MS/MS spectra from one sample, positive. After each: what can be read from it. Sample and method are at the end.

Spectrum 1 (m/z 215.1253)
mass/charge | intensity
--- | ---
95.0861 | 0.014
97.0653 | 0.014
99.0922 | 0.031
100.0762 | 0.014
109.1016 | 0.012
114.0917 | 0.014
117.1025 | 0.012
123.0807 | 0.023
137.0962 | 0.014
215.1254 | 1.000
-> Composition C9H20NaO4+; not identified further. Another ion of the same compound would help confirm this. Elutes at 1.9 min. Energy setting: 30.

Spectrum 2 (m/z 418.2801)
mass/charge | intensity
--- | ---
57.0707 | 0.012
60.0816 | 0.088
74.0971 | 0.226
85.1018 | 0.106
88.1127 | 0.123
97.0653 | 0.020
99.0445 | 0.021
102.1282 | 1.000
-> Ion formula probably C21H40NO7+. The call may need more than this one scan. Elutes at 1.6 min. Energy setting: 30.
Peaks:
- m/z 85.1018 C6H13+

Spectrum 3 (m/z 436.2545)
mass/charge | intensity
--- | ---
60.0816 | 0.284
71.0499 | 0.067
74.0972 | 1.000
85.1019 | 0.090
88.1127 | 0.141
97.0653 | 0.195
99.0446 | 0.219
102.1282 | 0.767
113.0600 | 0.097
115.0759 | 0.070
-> Ion formula probably C20H38NO9+. The call may need more than this one scan. Elutes at 1.7 min. Energy setting: 30.
Peaks:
- m/z 71.0499 C4H7O+
- m/z 85.1019 C6H13+
- m/z 97.0653 C6H9O+
- m/z 99.0446 C5H7O2+
- m/z 113.0600 C6H9O2+
- m/z 115.0759 C6H11O2+

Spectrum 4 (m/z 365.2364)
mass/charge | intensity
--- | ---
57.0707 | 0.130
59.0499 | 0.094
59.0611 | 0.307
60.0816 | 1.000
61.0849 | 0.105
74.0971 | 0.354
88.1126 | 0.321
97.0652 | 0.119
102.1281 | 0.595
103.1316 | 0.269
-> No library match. No confident formula. Small ions: 102.1281 C6H16N+, 97.0652 C6H9O+, 88.1126 C5H14N+, 74.0971 C4H12N+, 60.0816 C3H10N+, 59.0611 C2H7N2+, 59.0499 C3H7O+, 57.0707 C4H9+. Elutes at 1.6 min. Energy setting: 30.

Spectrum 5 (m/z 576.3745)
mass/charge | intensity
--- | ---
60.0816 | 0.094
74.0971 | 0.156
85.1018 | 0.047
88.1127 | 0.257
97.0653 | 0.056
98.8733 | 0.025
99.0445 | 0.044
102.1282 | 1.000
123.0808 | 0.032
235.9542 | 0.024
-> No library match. Candidate ion formulas, none certain: C29H54NO10+ (score 0.81, explains 75%). If C29H54NO10+: main product ions: 99.0445 C5H7O2+, 97.0653 C6H9O+, 85.1018 C6H13+. Elutes at 1.6 min. Energy setting: 30.

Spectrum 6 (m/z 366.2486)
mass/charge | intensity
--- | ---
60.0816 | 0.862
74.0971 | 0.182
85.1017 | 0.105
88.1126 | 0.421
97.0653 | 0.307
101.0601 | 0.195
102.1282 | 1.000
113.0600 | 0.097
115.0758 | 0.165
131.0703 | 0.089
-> Ion formula probably C17H36NO7+. Elutes at 1.5 min. Energy setting: 30.
Peaks:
- m/z 85.1017 C6H13+
- m/z 97.0653 C6H9O+
- m/z 101.0601 C5H9O2+
- m/z 113.0600 C6H9O2+
- m/z 115.0758 C6H11O2+
- m/z 131.0703 C6H11O3+

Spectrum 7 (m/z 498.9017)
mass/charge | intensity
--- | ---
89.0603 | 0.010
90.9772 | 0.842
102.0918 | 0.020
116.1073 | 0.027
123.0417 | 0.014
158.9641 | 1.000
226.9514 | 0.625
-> Likely salt cluster ion: C7H3O10F6Na6+. Elutes at 1.9 min. Energy setting: 30.

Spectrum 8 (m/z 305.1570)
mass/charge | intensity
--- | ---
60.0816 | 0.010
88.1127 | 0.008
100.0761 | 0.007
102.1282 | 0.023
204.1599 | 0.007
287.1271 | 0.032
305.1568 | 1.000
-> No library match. No confident formula. Small ions: 102.1282 C6H16N+, 100.0761 C5H10NO+, 88.1127 C5H14N+, 60.0816 C3H10N+. Elutes at 1.9 min. Energy setting: 30.

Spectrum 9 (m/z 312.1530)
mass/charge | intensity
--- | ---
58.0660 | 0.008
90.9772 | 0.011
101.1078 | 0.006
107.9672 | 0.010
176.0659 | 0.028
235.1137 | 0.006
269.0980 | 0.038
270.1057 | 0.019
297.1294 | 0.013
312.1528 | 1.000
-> Composition C18H22N3S+; not identified further. This scan alone may not settle the call. Elutes at 1.9 min. Energy setting: 30.
Peaks:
- m/z 58.0660 C3H8N+
- m/z 101.1078 C5H13N2+
- m/z 176.0659 C11H12S+•
- m/z 235.1137 C12H17N3S+•
- m/z 269.0980 C15H15N3S+•
- m/z 270.1057 C15H16N3S+ (loss of C3H6)
- m/z 297.1294 C17H19N3S+•
- m/z 312.1528 C18H22N3S+ precursor

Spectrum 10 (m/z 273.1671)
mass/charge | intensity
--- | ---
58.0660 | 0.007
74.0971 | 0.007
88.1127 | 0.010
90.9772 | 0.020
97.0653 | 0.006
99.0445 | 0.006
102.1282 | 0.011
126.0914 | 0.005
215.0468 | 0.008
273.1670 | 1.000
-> Composition C12H26NaO5+; not identified further. Another ion of the same compound would help confirm this. Elutes at 1.9 min. Energy setting: 30.

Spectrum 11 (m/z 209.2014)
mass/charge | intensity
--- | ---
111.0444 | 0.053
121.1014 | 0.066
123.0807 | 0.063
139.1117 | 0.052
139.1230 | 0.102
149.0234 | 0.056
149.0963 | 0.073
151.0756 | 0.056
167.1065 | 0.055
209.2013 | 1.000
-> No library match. No confident formula. Small ions: 139.1230 C8H15N2+, 121.1014 C9H13+. Elutes at 1.7 min. Energy setting: 30.

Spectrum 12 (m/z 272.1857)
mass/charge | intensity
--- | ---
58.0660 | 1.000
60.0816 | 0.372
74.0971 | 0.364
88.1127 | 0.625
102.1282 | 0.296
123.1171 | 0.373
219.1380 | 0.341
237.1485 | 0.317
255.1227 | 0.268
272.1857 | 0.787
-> Ion formula probably C14H26NO4+. Elutes at 1.9 min. Energy setting: 30.
Possible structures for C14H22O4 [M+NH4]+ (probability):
- 0.30 C=C1C(=O)OC(CCCCCCCC)C1C(=O)O
- 0.70 none of these
Peaks:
- m/z 58.0660 C3H8N+
- m/z 60.0816 C3H10N+
- m/z 74.0971 C4H12N+ (loss of C10H14O4)
- m/z 88.1127 C5H14N+ (loss of C9H12O4)
- m/z 102.1282 C6H16N+ (loss of C8H10O4)
- m/z 123.1171 C9H15+ (loss of C5H11NO4)
- m/z 219.1380 C14H19O2+ (loss of 2 H2O + NH3)
- m/z 237.1485 C14H21O3+ (loss of H2O + NH3)
- m/z 272.1857 C14H26NO4+ precursor

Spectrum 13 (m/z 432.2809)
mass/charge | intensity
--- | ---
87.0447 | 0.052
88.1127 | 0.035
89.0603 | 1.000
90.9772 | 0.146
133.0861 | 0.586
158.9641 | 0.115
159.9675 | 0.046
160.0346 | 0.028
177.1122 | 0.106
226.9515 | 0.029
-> [M+NH4]+ of C18H38O10, probably Nonaethylene glycol, OCCOCCOCCOCCOCCOCCOCCOCCOCCO. Elutes at 1.9 min. Energy setting: 30.
Possible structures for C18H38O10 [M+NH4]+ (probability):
- 0.84 Nonaethylene glycol, OCCOCCOCCOCCOCCOCCOCCOCCOCCO
- 0.16 none of these
Peaks:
- m/z 87.0447 C4H7O2+
- m/z 89.0603 C4H9O2+ (*CCOCCO)
- m/z 133.0861 C6H13O3+ (*CCOCCOCCO)
- m/z 177.1122 C8H17O4+ (*CCOCCOCCOCCO)

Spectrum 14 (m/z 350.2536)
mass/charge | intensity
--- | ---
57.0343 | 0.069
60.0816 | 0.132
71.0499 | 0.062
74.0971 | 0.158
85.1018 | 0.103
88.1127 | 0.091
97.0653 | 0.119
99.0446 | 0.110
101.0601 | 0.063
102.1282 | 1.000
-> Ion formula probably C17H36NO6+. The spectrum may be mixed. Elutes at 1.8 min. Energy setting: 30.
Peaks:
- m/z 57.0343 C3H5O+
- m/z 71.0499 C4H7O+
- m/z 85.1018 C6H13+
- m/z 97.0653 C6H9O+
- m/z 99.0446 C5H7O2+
- m/z 101.0601 C5H9O2+

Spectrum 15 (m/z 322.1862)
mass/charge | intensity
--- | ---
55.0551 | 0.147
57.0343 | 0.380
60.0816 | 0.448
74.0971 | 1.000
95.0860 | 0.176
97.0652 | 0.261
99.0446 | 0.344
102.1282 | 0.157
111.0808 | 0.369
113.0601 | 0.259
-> Ion formula probably C14H28NO7+. Elutes at 1.7 min. Energy setting: 30.
Peaks:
- m/z 55.0551 C4H7+
- m/z 57.0343 C3H5O+
- m/z 95.0860 C7H11+
- m/z 97.0652 C6H9O+
- m/z 99.0446 C5H7O2+
- m/z 111.0808 C7H11O+
- m/z 113.0601 C6H9O2+

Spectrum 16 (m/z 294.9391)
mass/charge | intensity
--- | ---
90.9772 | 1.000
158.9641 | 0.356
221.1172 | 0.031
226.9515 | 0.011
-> Reads as inorganic or metal-containing ion. Elutes at 1.9 min. Energy setting: 30.

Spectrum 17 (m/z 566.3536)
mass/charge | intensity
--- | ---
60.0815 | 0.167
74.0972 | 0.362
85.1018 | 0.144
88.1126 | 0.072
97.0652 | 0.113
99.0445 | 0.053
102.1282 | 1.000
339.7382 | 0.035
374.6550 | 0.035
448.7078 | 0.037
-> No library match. Candidate ion formulas, none certain: C27H52NO11+ (score 0.78, explains 65%). If C27H52NO11+: main product ions: 99.0445 C5H7O2+, 97.0652 C6H9O+, 85.1018 C6H13+. Elutes at 1.6 min. Energy setting: 30.

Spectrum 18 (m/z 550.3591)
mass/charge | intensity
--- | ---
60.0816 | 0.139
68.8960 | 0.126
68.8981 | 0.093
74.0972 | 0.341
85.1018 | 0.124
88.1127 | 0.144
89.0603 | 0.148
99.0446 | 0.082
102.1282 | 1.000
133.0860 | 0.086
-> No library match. Candidate ion formulas, none certain: C27H52NO10+ (score 0.75, explains 81%). If C27H52NO10+: main product ions: 133.0860 C6H13O3+, 99.0446 C5H7O2+, 89.0603 C4H9O2+, 85.1018 C6H13+. Elutes at 1.7 min. Energy setting: 30.

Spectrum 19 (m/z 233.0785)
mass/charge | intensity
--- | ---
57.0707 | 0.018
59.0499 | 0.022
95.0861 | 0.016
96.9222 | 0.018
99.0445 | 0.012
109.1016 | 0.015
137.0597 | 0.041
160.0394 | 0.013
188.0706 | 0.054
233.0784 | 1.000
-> C11H14NaO4+; most likely C11H14O4 as [M+Na]+. No structure assigned. Elutes at 2.0 min. Energy setting: 30.
Peaks:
- m/z 57.0707 C4H9+ (loss of C7H5NaO4)
- m/z 59.0499 C3H7O+ (loss of C8H7NaO3)
- m/z 95.0861 C7H11+ (loss of C4H3NaO4)
- m/z 99.0445 C5H7O2+ (loss of C6H7NaO2)
- m/z 109.1016 C8H13+ (loss of C3HNaO4)
- m/z 137.0597 C8H9O2+ (loss of C3H5NaO2)
- m/z 233.0784 C11H14NaO4+ precursor

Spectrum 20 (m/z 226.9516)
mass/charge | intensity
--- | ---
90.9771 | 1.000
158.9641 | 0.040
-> Likely salt cluster ion: C3H3O6Na4+. Elutes at 1.8 min. Energy setting: 30.

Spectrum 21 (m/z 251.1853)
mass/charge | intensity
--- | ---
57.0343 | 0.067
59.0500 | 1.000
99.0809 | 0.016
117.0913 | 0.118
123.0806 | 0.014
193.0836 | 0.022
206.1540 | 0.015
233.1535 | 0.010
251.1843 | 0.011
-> Tentatively Tetrapropylene glycol, CC(O)COC(C)COC(C)COC(C)CO or a related isomer (C12H26O5, [M+H]+). Elutes at 2.0 min. Energy setting: 30.
Possible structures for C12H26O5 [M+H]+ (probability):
- 0.33 Tetrapropylene glycol, CC(O)COC(C)COC(C)COC(C)CO
- 0.07 CC(O)COCC(C)OC(C)COCC(C)O
- 0.06 1-[2-[2-(2-hydroxypropoxy)propoxy]propoxy]propan-2-ol, CC(O)COCC(C)OCC(C)OCC(C)O
- 0.04 3-[3-[3-(3-hydroxypropoxy)propoxy]propoxy]propan-1-ol, OCCCOCCCOCCCOCCCO
- 0.50 none of these
Peaks:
- m/z 57.0343 C3H5O+ (loss of C9H22O4)
- m/z 59.0500 C3H7O+ (loss of C9H20O4)
- m/z 117.0913 C6H13O2+ (loss of C6H14O3)
- m/z 251.1843 C12H27O5+ precursor

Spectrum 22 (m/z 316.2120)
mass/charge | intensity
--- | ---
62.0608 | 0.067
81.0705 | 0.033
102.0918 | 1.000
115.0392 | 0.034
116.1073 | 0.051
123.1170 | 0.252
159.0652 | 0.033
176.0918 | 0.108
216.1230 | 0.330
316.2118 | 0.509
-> Tentatively COC(=O)CCC(=O)OCCN1C(C)(C)CC(O)CC1(C)C or a related isomer (C16H29NO5, [M+H]+). Elutes at 1.8 min. Energy setting: 30.
Possible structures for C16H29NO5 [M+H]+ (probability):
- 0.32 COC(=O)CCC(=O)OCCN1C(C)(C)CC(O)CC1(C)C
- 0.06 C=C(CC(=O)OC)OOCCN1C(C)(C)CC(O)CC1(C)C
- 0.05 COC(=O)CCC(=O)OCCN1C(C)(C)CCC(O)C1(C)C
- 0.03 COC(=O)CCC(=O)OC1CC(C)(C)N(CCO)C(C)(C)C1 (in silico)
- 0.54 none of these
Peaks:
- m/z 62.0608 C2H8NO+
- m/z 102.0918 C5H12NO+
- m/z 116.1073 C6H14NO+
- m/z 123.1170 C9H15+ (loss of C7H15NO5)
- m/z 176.0918 C7H14NO4+ (loss of C9H16O)
- m/z 216.1230 C10H18NO4+ (loss of C6H12O)
- m/z 316.2118 C16H30NO5+ precursor

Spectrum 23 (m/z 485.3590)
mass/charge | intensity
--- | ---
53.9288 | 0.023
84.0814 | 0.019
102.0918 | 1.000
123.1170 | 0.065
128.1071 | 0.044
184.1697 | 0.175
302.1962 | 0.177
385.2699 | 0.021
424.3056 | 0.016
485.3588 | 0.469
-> [M+H]+ of C26H48N2O6, probably CC1(C)CC(OC(=O)CCC(=O)OC2CC(C)(C)N(CCO)C(C)(C)C2)CC(C)(C)N1CCO. Elutes at 1.8 min. Energy setting: 30.
Possible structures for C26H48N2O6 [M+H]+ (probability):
- 0.72 CC1(C)CC(OC(=O)CCC(=O)OC2CC(C)(C)N(CCO)C(C)(C)C2)CC(C)(C)N1CCO
- 0.04 CCON1C(C)(C)CC(OC(=O)CCC(=O)OC2CC(C)(C)N(OCC)C(C)(C)C2)CC1(C)C
- 0.24 none of these
Peaks:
- m/z 102.0918 C5H12NO+
- m/z 123.1170 C9H15+
- m/z 128.1071 C7H14NO+
- m/z 184.1697 C11H22NO+ (*C1CC(C)(C)N(CCO)C(C)(C)C1)
- m/z 302.1962 C15H28NO5+ (*OC(=O)CCC(=O)OC1CC(C)(C)N(CCO)C(C)(C)C1)
- m/z 485.3588 C26H49N2O6+ precursor

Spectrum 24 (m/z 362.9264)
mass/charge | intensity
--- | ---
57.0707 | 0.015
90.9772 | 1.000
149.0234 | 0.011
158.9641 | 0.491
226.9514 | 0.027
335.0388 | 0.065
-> Likely salt cluster ion: C5H5O10Na6+. Elutes at 1.9 min. Energy setting: 30.

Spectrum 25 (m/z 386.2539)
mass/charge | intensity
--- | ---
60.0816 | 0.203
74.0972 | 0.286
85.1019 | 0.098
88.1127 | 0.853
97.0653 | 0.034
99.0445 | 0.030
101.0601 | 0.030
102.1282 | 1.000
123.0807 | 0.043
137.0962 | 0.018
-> Ion formula probably C20H36NO6+. The spectrum may be mixed. Elutes at 1.7 min. Energy setting: 30.
Peaks:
- m/z 60.0816 C3H10N+
- m/z 74.0972 C4H12N+
- m/z 85.1019 C6H13+
- m/z 88.1127 C5H14N+
- m/z 102.1282 C6H16N+
- m/z 123.0807 C8H11O+

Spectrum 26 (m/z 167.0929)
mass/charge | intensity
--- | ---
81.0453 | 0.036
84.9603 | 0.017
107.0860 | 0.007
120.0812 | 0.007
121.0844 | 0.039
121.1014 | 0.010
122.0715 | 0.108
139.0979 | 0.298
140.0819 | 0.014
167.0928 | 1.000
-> Tentatively 4-amino-5-formamidomethyl-2-methylpyrimidine, Cc1ncc(CNC=O)c(N)n1 (C7H10N4O, [M+H]+). Elutes at 1.8 min. Energy setting: 30.
Possible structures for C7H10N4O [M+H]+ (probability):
- 0.64 4-amino-5-formamidomethyl-2-methylpyrimidine, Cc1ncc(CNC=O)c(N)n1
- 0.36 none of these
Peaks:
- m/z 81.0453 C4H5N2+ (loss of C3H6N2O)
- m/z 122.0715 C6H8N3+ (loss of CH3NO)
- m/z 139.0979 C6H11N4+ (loss of CO)
- m/z 140.0819 C6H10N3O+ (loss of HCN)
- m/z 167.0928 C7H11N4O+ precursor

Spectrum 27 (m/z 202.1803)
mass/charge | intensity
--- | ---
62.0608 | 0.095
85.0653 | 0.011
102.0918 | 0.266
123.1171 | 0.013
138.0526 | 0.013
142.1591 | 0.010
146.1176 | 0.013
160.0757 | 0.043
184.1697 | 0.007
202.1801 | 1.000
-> [M+H]+ of C11H23NO2, probably 4-Hydroxy-1-(2-hydroxyethyl)-2,2,6,6-tetramethylpiperidine, CC1(C)CC(O)CC(C)(C)N1CCO. Elutes at 1.8 min. Energy setting: 30.
Possible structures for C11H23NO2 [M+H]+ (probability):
- 0.78 4-Hydroxy-1-(2-hydroxyethyl)-2,2,6,6-tetramethylpiperidine, CC1(C)CC(O)CC(C)(C)N1CCO
- 0.04 1-(2-hydroxyethyl)-2,2,5,6-tetramethylpiperidin-4-ol, CC1C(O)CC(C)(C)N(CCO)C1C
- 0.04 1-(2-hydroxyethyl)-2,2,5,5-tetramethylpiperidin-4-ol, CC1(C)CN(CCO)C(C)(C)CC1O
- 0.14 none of these
Peaks:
- m/z 62.0608 C2H8NO+ (loss of C9H16O)
- m/z 85.0653 C5H9O+ (loss of C6H15NO)
- m/z 102.0918 C5H12NO+ (loss of C6H12O)
- m/z 123.1171 C9H15+ (loss of C2H9NO2)
- m/z 146.1176 C7H16NO2+ (loss of C4H8)
- m/z 202.1801 C11H24NO2+ precursor

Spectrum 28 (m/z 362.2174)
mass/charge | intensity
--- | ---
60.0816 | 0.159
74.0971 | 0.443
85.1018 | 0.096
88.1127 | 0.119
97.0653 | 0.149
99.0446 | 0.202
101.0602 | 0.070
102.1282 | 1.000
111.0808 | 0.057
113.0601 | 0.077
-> Ion formula probably C17H32NO7+. Elutes at 1.7 min. Energy setting: 30.
Peaks:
- m/z 85.1018 C6H13+
- m/z 97.0653 C6H9O+
- m/z 99.0446 C5H7O2+
- m/z 101.0602 C5H9O2+
- m/z 111.0808 C7H11O+
- m/z 113.0601 C6H9O2+

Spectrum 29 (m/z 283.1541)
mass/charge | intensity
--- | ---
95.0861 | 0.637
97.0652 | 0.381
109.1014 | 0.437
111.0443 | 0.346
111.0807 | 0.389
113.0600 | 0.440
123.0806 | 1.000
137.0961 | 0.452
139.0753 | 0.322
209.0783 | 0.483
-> C15H23O5+; most likely C15H22O5 as [M+H]+. No structure assigned. Elutes at 1.6 min. Energy setting: 30.
Possible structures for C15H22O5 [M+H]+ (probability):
- 0.17 artemisinin, CC1CCC2C(C)C(=O)OC3OC4(C)CCC1C32OO4
- 0.09 CC(C=CC1(O)C2(C)COC1(C)CC(O)C2)=CC(=O)O
- 0.05 CC1CCC23OOC(C)(O2)C2OC3(C1)C(C)C(=O)C2C
- 0.69 none of these
Peaks:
- m/z 95.0861 C7H11+ (loss of C8H12O5)
- m/z 97.0652 C6H9O+ (loss of C9H14O4)
- m/z 109.1014 C8H13+ (loss of C7H10O5)
- m/z 111.0443 C6H7O2+ (loss of C9H16O3)
- m/z 111.0807 C7H11O+ (loss of C8H12O4)
- m/z 113.0600 C6H9O2+ (loss of C9H14O3)
- m/z 123.0806 C8H11O+ (loss of C7H12O4)
- m/z 137.0961 C9H13O+ (loss of C6H10O4)
- m/z 139.0753 C8H11O2+ (loss of C7H12O3)

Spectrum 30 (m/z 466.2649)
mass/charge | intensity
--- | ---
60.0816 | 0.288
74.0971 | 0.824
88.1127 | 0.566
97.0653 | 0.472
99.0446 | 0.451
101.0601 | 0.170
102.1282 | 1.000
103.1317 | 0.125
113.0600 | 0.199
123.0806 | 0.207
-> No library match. Candidate ion formulas, none certain: C21H40NO10+ (score 0.87, explains 93%). If C21H40NO10+: assigned ions: 123.0806 C8H11O+, 113.0600 C6H9O2+, 101.0601 C5H9O2+, 99.0446 C5H7O2+, 97.0653 C6H9O+. The spectrum may be mixed. Elutes at 1.7 min. Energy setting: 30.

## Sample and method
Organism: Homo sapiens
Acquired on: Thermo Q Exactive Orbitrap
Strain: MiaPaCa-2
Extract: methanol/MTBE/water lipid extraction (upper MTBE phase)
Material: pancreatic cancer cells
This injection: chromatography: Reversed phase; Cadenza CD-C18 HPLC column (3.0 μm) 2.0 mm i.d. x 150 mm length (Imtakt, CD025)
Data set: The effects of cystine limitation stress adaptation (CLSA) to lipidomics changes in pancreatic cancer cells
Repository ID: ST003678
